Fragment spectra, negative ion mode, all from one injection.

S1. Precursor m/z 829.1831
829.1838, Intensität 0.04 (C38H37O21- (precursor)) | 543.1347, Intensität 0.02 | 327.0508, Intensität 0.04 (C17H11O7-) | 286.0438, Intensität 0.09 | 285.0403, Intensität 1.00 (C15H9O6-) | 284.0326, Intensität 0.02 | 199.0395, Intensität 0.02 | 190.0268, Intensität 0.02 | 175.0394, Intensität 0.03 | 151.0028, Intensität 0.04 | 149.0236, Intensität 0.03 | 133.0285, Intensität 0.10 | 107.0127, Intensität 0.02 | 71.0125, Intensität 0.02
Call: C38H37O21-; most likely C38H38O21 as [M-H]-. No structure assigned. Collision energy 27.5.

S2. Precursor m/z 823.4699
823.4692, Intensität 0.42 (C40H71O17- (precursor)) | 327.2175, Intensität 1.00 (C18H31O5-) | 309.2070, Intensität 0.23 (C18H29O4-) | 277.2171, Intensität 0.75 (C18H29O2-) | 255.2325, Intensität 0.16 (C16H31O2-) | 253.0925, Intensität 0.28 (C9H17O8-) | 235.0820, Intensität 0.07 (C9H15O7-) | 229.1441, Intensität 0.09 (C12H21O4-) | 211.1335, Intensität 0.11 (C12H19O3-) | 187.0967, Intensität 0.13 (C9H15O4-) | 171.1017, Intensität 0.36 | 125.0961, Intensität 0.29 | 101.0233, Intensität 0.10 | 97.0646, Intensität 0.08 | 89.0231, Intensität 0.11 | 85.0282, Intensität 0.14 | 71.0125, Intensität 0.13 | 59.0125, Intensität 0.15
Call: Tentative composition C40H71O17-. Collision energy 27.5.

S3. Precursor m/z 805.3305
805.3297, Intensität 0.42 (C41H49N4O13- (precursor)) | 774.3056, Intensität 0.20 | 773.3036, Intensität 1.00 (C40H45N4O12- (loss of CH4O)) | 682.2621, Intensität 0.15 (C34H40N3O12-) | 651.2407, Intensität 0.09 | 650.2348, Intensität 0.10 (C33H36N3O11-) | 291.1153, Intensität 0.07 (C6H19N4O9-) | 279.1136, Intensität 0.23 (C17H15N2O2-) | 264.0900, Intensität 0.09 | 209.1179, Intensität 0.10 (C12H17O3-) | 134.0600, Intensität 0.24 (C6H6N4-•) | 122.0600, Intensität 0.16 (C5H6N4-•) | 120.0807, Intensität 0.09 | 101.0233, Intensität 0.10 | 89.0232, Intensität 0.10 | 71.0125, Intensität 0.19 | 61.9871, Intensität 0.09 | 59.0125, Intensität 0.23
Call: [M-H]- of C41H50N4O13; a weak lead is C=CC1=C(C)C(Cc2[nH]c(C3c4[nH]c(Cc5[nH]c(C=O)c(C)c5CCOC5OC(CO)C(O)C(O)C5O)c(C)c4C(=O)C3C(=O)OC)c(CCC(=O)O)c2C)NC1=O or something close to it. Collision energy 27.5.
Ranked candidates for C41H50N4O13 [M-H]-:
C=CC1=C(C)C(Cc2[nH]c(C3c4[nH]c(Cc5[nH]c(C=O)c(C)c5CCOC5OC(CO)C(O)C(O)C5O)c(C)c4C(=O)C3C(=O)OC)c(CCC(=O)O)c2C)NC1=O: 62%
not listed: 38%

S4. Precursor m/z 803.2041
448.0967, Intensität 0.10 | 447.0928, Intensität 0.83 (C21H19O11-) | 369.0612, Intensität 0.03 | 358.0636, Intensität 0.02 | 357.0615, Intensität 0.25 (C18H13O8-) | 339.0501, Intensität 0.02 | 328.0544, Intensität 0.07 | 327.0507, Intensität 1.00 (C17H11O7-) | 311.0550, Intensität 0.02 | 299.0556, Intensität 0.16 (C16H11O6-) | 298.0477, Intensität 0.07 | 297.0405, Intensität 0.14 (C16H9O6-) | 285.0403, Intensität 0.06 (C15H9O6-) | 284.0326, Intensität 0.08 | 175.0389, Intensität 0.02 | 165.0182, Intensität 0.02 | 163.0390, Intensität 0.03 | 133.0283, Intensität 0.10
Call: Tentative composition C37H39O20-. Collision energy 27.5.

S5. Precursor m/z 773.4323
328.2199, Intensität 0.04 | 327.2173, Intensität 0.57 (C18H31O5-) | 309.2064, Intensität 0.08 (C18H29O4-) | 253.0924, Intensität 0.19 (C9H17O8-) | 235.0816, Intensität 0.08 (C9H15O7-) | 229.1435, Intensität 0.07 | 227.1284, Intensität 0.12 (C12H19O4-) | 211.1330, Intensität 0.09 | 210.1213, Intensität 0.06 | 209.1175, Intensität 1.00 (C12H17O3-) | 171.1017, Intensität 0.14 | 101.0232, Intensität 0.04 | 96.9588, Intensität 0.08 | 85.0282, Intensität 0.05 | 83.0490, Intensität 0.05 | 71.0125, Intensität 0.05 | 61.9870, Intensität 0.04 | 59.0125, Intensität 0.05
Call: Tentative composition C39H65O15-. Collision energy 27.5.

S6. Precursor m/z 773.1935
448.0961, Intensität 0.10 | 447.0929, Intensität 0.76 (C21H19O11-) | 369.0594, Intensität 0.02 | 358.0652, Intensität 0.02 | 357.0613, Intensität 0.27 (C18H13O8-) | 339.0515, Intensität 0.04 | 328.0542, Intensität 0.10 | 327.0508, Intensität 1.00 (C17H11O7-) | 311.0570, Intensität 0.03 | 299.0558, Intensität 0.19 (C16H11O6-) | 298.0476, Intensität 0.09 | 297.0404, Intensität 0.15 (C16H9O6-) | 285.0397, Intensität 0.07 (C15H9O6-) | 284.0325, Intensität 0.09 | 175.0393, Intensität 0.03 | 163.0392, Intensität 0.03 | 133.0284, Intensität 0.11
Call: C36H37O19-; most likely C36H38O19 as [M-H]-. No structure assigned. Collision energy 27.5.

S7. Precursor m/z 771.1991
771.1991, Intensität 0.66 (C33H39O21- (precursor)) | 610.1497, Intensität 0.05 | 609.1463, Intensität 0.38 (C27H29O16-) | 463.0861, Intensität 0.07 | 462.0802, Intensität 0.13 (C21H18O12-•) | 302.0387, Intensität 0.03 | 301.0350, Intensität 0.42 (C15H9O7-) | 300.0266, Intensität 0.34 | 299.0197, Intensität 1.00 | 272.0290, Intensität 0.04 | 271.0247, Intensität 0.60 | 255.0299, Intensität 0.05 | 243.0291, Intensität 0.05 (C13H7O5-) | 227.0342, Intensität 0.02 | 199.0391, Intensität 0.04 | 178.9975, Intensität 0.02 | 151.0029, Intensität 0.09
Call: [M-H]- of C33H40O21; a weak lead is Quercetin 3-galactoside-7-neohesperidoside, CC1OC(OC2C(Oc3cc(O)c4c(=O)c(OC5OC(CO)C(O)C(O)C5O)c(-c5ccc(O)c(O)c5)oc4c3)OC(CO)C(O)C2O)C(O)C(O)C1O or something close to it. Collision energy 27.5.
Ranked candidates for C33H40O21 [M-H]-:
CC1OC(Oc2c(-c3ccc(O)c(O)c3)oc3cc(OC4OC(CO)C(O)C(O)C4O)cc(O)c3c2=O)C(OC2OC(CO)C(O)C(O)C2O)C(O)C1O: 20%
CC1OC(OC2C(Oc3c(-c4ccc(O)c(O)c4)oc4cc(OC5OC(CO)C(O)C(O)C5O)cc(O)c4c3=O)OC(CO)C(O)C2O)C(O)C(O)C1O: 15%
Quercetin 3-galactoside-7-neohesperidoside, CC1OC(OC2C(Oc3cc(O)c4c(=O)c(OC5OC(CO)C(O)C(O)C5O)c(-c5ccc(O)c(O)c5)oc4c3)OC(CO)C(O)C2O)C(O)C(O)C1O: 13%
quercetin 3-rutinoside-7-galactoside, CC1OC(OCC2OC(Oc3c(-c4ccc(O)c(O)c4)oc4cc(OC5OC(CO)C(O)C(O)C5O)cc(O)c4c3=O)C(O)C(O)C2O)C(O)C(O)C1O: 12%
not listed: 40%

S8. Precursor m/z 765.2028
423.1451, Intensität 0.19 (C24H23O7-) | 373.1293, Intensität 0.22 (C20H21O7-) | 355.1186, Intensität 0.71 (C20H19O6-) | 343.1184, Intensität 1.00 (C19H19O6-) | 340.0948, Intensität 0.32 (C19H16O6-•) | 311.0924, Intensität 0.21 (C18H15O5-) | 283.0970, Intensität 0.14 (C17H15O4-) | 269.0816, Intensität 0.26 (C16H13O4-) | 267.0661, Intensität 0.16 (C16H11O4-) | 223.0606, Intensität 0.76 (C11H11O5-) | 208.0368, Intensität 0.13 (C10H8O5-•) | 185.0083, Intensität 0.14 (C7H5O6-) | 164.0470, Intensität 0.29 (C9H8O3-•) | 149.0235, Intensität 0.44 (C8H5O3-) | 141.0183, Intensität 0.15 | 121.0285, Intensität 0.19 | 97.0283, Intensität 0.57 | 69.0333, Intensität 0.18
Call: Tentative composition C38H37O17-. Collision energy 27.5.

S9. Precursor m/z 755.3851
712.4008, Intensität 0.18 | 711.3957, Intensität 1.00 (C37H59O13- (loss of CO2)) | 507.3310, Intensität 0.19 | 461.3262, Intensität 0.10 (C28H45O5-) | 446.3022, Intensität 0.11 | 327.2171, Intensität 0.06 (C18H31O5-) | 231.0999, Intensität 0.03 | 209.1174, Intensität 0.25 (C12H17O3-) | 179.1071, Intensität 0.13 (C11H15O2-) | 178.0995, Intensität 0.04 | 164.0835, Intensität 0.06 | 163.0755, Intensität 0.11 | 150.0677, Intensität 0.43 | 149.0601, Intensität 0.07 (C9H9O2-) | 96.9589, Intensität 0.08 | 80.9639, Intensität 0.06 | 71.0125, Intensität 0.05 | 61.9870, Intensität 0.34
Call: Tentative composition C38H59O15-. Collision energy 27.5.

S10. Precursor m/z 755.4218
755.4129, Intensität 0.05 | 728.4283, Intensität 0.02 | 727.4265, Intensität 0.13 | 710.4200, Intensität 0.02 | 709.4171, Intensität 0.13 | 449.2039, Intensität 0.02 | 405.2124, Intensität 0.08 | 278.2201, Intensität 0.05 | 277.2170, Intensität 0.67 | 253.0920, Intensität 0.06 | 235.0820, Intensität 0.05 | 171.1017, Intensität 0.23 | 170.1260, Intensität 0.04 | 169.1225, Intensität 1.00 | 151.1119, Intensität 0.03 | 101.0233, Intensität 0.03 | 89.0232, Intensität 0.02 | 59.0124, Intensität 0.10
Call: Precursor loses CO to 727.4265, CH2O2 to 709.4171. Collision energy 27.5.

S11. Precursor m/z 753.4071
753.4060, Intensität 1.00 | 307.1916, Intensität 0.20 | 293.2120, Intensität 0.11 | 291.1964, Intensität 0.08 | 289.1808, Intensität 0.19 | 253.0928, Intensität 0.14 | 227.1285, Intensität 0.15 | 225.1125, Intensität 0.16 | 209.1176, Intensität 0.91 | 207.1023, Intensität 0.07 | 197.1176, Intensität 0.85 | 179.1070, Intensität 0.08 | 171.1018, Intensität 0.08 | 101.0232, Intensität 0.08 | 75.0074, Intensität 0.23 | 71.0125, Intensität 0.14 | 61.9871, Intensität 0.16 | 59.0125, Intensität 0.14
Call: Ranked ion formulas (unconfirmed): C40H57N4O10- (92% of fragment height). Collision energy 27.5.

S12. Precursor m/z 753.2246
693.2032, Intensität 0.09 (C32H37O17- (loss of C2H4O2)) | 387.1089, Intensität 0.03 | 369.0975, Intensität 0.10 (C20H17O7-) | 325.1081, Intensität 0.04 | 323.0983, Intensität 0.07 (C12H19O10-) | 272.1009, Intensität 0.09 | 271.0975, Intensität 1.00 (C16H15O4-) | 257.0778, Intensität 0.02 | 256.0740, Intensität 0.31 (C15H12O4-•) | 242.0538, Intensität 0.03 | 241.0502, Intensität 0.43 (C14H9O4-) | 213.0553, Intensität 0.08 (C13H9O3-) | 161.0447, Intensität 0.03 | 113.0232, Intensität 0.06 | 101.0232, Intensität 0.06 | 85.0282, Intensität 0.04 | 71.0125, Intensität 0.06 | 59.0126, Intensität 0.03
Call: C34H41O19-; most likely C34H42O19 as [M-H]-. No structure assigned. Collision energy 27.5.

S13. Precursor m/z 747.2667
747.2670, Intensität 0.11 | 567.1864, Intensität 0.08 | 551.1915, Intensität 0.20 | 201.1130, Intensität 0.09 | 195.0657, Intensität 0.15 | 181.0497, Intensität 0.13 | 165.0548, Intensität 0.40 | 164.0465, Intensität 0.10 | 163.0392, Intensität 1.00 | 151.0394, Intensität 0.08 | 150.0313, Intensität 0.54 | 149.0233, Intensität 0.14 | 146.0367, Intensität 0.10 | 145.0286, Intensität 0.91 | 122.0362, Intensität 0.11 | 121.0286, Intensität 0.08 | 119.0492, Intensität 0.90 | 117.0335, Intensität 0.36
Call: Low-mass fragments fit 150.0313 C6H4N3O2-, 122.0362 C5H4N3O-. Collision energy 27.5.

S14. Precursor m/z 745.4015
653.3583, Intensität 0.06 | 635.3444, Intensität 0.04 (C34H51O11-) | 459.2237, Intensität 0.12 (C22H35O10-) | 447.2219, Intensität 0.09 | 253.0926, Intensität 0.07 (C9H17O8-) | 235.0822, Intensität 0.03 | 224.1367, Intensität 0.06 | 223.1335, Intensität 0.73 (C13H19O3-) | 212.1370, Intensität 0.06 | 211.1334, Intensität 1.00 (C12H19O3-) | 205.1233, Intensität 0.06 (C13H17O2-) | 195.1383, Intensität 0.09 (C12H19O2-) | 183.1382, Intensität 0.06 (C11H19O2-) | 167.1071, Intensität 0.03 | 101.0234, Intensität 0.03 | 71.0125, Intensität 0.03 | 61.9871, Intensität 0.07 | 59.0125, Intensität 0.17
Call: Tentative composition C37H61O15-. Collision energy 27.5.

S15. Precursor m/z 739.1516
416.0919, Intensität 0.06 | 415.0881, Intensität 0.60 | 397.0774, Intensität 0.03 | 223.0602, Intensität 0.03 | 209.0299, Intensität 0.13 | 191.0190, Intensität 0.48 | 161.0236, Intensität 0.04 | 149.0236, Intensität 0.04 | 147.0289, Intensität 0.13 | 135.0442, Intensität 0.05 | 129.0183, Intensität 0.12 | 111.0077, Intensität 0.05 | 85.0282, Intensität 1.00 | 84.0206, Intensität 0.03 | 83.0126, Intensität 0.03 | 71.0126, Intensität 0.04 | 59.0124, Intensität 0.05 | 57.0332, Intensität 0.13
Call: C35H31O18-; most likely C35H32O18 as [M-H]-. No structure assigned. Collision energy 27.5.

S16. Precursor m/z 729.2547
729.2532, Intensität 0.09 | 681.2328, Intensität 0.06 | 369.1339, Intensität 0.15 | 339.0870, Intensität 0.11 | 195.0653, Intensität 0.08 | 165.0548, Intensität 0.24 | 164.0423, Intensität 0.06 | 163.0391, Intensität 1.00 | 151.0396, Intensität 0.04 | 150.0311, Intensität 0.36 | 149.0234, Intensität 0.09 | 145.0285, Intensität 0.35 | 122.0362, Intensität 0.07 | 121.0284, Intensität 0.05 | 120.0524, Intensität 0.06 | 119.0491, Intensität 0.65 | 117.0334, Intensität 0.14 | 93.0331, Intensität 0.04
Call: Low-mass fragments fit 150.0311 C6H4N3O2-, 122.0362 C5H4N3O-. Collision energy 27.5.

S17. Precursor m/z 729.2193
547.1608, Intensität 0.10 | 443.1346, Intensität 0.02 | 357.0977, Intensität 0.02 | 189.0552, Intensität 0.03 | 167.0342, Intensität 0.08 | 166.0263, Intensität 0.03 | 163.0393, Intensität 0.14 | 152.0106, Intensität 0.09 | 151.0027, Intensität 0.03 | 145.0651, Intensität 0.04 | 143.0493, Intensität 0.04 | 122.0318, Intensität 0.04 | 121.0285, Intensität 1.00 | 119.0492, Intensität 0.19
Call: Ranked ion formulas (unconfirmed): C35H36F3N4O8S- (100% of fragment height). Collision energy 27.5.

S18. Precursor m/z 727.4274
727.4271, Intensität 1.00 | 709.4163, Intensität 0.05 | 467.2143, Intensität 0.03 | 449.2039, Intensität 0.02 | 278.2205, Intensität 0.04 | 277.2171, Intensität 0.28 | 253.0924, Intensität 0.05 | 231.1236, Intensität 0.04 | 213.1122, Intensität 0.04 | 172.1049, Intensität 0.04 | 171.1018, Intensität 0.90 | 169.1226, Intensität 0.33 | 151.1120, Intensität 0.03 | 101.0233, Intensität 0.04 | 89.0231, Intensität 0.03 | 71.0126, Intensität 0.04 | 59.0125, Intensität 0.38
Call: Ranked ion formulas (unconfirmed): C39H59N4O9- (94% of fragment height). Collision energy 27.5.

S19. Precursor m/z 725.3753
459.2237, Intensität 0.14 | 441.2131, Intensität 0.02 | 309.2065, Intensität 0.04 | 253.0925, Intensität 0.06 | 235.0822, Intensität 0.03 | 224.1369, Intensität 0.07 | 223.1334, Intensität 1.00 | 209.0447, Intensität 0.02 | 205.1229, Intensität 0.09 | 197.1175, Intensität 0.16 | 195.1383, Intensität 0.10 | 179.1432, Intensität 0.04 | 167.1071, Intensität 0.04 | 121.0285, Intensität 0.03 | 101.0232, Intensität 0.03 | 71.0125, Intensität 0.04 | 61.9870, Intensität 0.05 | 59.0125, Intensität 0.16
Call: Unknown. Collision energy 27.5.

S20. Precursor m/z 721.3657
721.3716, Intensität 0.05 (C34H57O16- (precursor)) | 690.3422, Intensität 0.23 | 689.3386, Intensität 1.00 (C33H53O15- (loss of CH4O)) | 479.2125, Intensität 0.07 (C21H35O12-) | 243.1233, Intensität 0.20 (C12H19O5-) | 225.1126, Intensität 0.38 (C12H17O4-) | 209.1175, Intensität 0.39 (C12H17O3-) | 207.1020, Intensität 0.20 (C12H15O3-) | 199.1333, Intensität 0.10 (C11H19O3-) | 181.1226, Intensität 0.18 (C11H17O2-) | 163.1120, Intensität 0.12 (C11H15O-) | 125.0960, Intensität 0.06 | 101.0234, Intensität 0.05 | 99.0075, Intensität 0.17 | 83.0490, Intensität 0.04 | 71.0126, Intensität 0.05 | 61.9870, Intensität 0.32 | 59.0124, Intensität 0.06
Call: Tentative composition C34H57O16-. Collision energy 27.5.

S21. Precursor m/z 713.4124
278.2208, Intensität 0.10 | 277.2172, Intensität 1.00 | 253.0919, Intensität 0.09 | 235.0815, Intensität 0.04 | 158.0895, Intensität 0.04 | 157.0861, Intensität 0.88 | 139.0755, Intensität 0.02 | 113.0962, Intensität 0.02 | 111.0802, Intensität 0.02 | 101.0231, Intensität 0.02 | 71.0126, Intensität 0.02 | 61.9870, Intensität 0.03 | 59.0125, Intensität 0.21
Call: Ranked ion formulas (unconfirmed): C38H57N4O9- (86% of fragment height). Collision energy 27.5.

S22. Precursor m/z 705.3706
705.3734, Intensität 0.07 (C34H57O15- (precursor)) | 674.3469, Intensität 0.19 | 673.3436, Intensität 0.91 (C33H53O14- (loss of CH4O)) | 463.2183, Intensität 0.05 (C21H35O11-) | 253.0927, Intensität 0.06 (C9H17O8-) | 227.1286, Intensität 0.15 (C12H19O4-) | 211.1333, Intensität 0.06 (C12H19O3-) | 210.1213, Intensität 0.05 | 209.1177, Intensität 0.74 (C12H17O3-) | 184.1417, Intensität 0.06 | 183.1383, Intensität 1.00 (C11H19O2-) | 165.1278, Intensität 0.10 (C11H17O-) | 101.0231, Intensität 0.05 | 89.0230, Intensität 0.04 | 83.0490, Intensität 0.06 | 71.0126, Intensität 0.07 | 61.9870, Intensität 0.35 | 59.0125, Intensität 0.06
Call: Tentative composition C34H57O15-. Collision energy 27.5.

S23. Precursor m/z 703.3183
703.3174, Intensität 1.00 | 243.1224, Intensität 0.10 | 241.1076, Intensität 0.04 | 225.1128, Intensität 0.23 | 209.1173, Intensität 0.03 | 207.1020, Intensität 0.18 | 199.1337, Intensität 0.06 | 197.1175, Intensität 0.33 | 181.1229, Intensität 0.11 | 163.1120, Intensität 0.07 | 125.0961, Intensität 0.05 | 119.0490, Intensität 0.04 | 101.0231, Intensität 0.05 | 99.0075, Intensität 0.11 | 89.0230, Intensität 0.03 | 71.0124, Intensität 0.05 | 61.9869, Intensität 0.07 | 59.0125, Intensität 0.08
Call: Ranked ion formulas (unconfirmed): C34H47N4O12- (95% of fragment height). Collision energy 27.5.

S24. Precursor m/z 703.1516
703.1513, Intensität 1.00 (C32H31O18- (precursor)) | 685.1402, Intensität 0.18 (C32H29O17- (loss of H2O)) | 565.1193, Intensität 0.30 (C25H25O15-) | 269.0457, Intensität 0.19 (C15H9O5-) | 267.0721, Intensität 0.24 (C9H15O9-) | 243.0664, Intensität 0.14 (C14H11O4-) | 241.0500, Intensität 0.32 (C14H9O4-) | 227.0343, Intensität 0.15 (C13H7O4-) | 225.0553, Intensität 0.14 (C14H9O3-) | 215.0708, Intensität 0.16 (C13H11O3-) | 213.0546, Intensität 0.15 | 197.0603, Intensität 0.14 (C13H9O2-) | 167.0342, Intensität 0.15 (C8H7O4-) | 125.0232, Intensität 0.14 | 113.0233, Intensität 0.21 | 85.0282, Intensität 0.23 | 71.0126, Intensität 0.21 | 59.0125, Intensität 0.16
Call: Tentative composition C32H31O18-. Collision energy 27.5.

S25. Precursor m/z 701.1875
701.1849, Intensität 0.15 (C37H33O14- (precursor)) | 330.0695, Intensität 0.08 | 329.0666, Intensität 0.97 (C17H13O7-) | 315.0467, Intensität 0.04 | 314.0432, Intensität 0.42 (C16H10O7-•) | 313.0363, Intensität 0.03 | 300.0229, Intensität 0.04 | 299.0197, Intensität 0.47 | 271.0249, Intensität 0.16 | 227.0346, Intensität 0.07 (C13H7O4-) | 209.1183, Intensität 0.07 (C12H17O3-) | 164.0428, Intensität 0.04 | 163.0392, Intensität 0.59 (C9H7O3-) | 161.0238, Intensität 0.05 (C9H5O3-) | 120.0524, Intensität 0.04 | 119.0492, Intensität 1.00 | 80.9640, Intensität 0.05 | 61.9870, Intensität 0.51
Call: Tentative composition C37H33O14-. Collision energy 27.5.

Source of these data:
Study organism: Cyperus rotundus
Acquired on: Q Exactive
Project: Reference metabolome of Cyperus rotundus, several tissues, redundant spectra removed
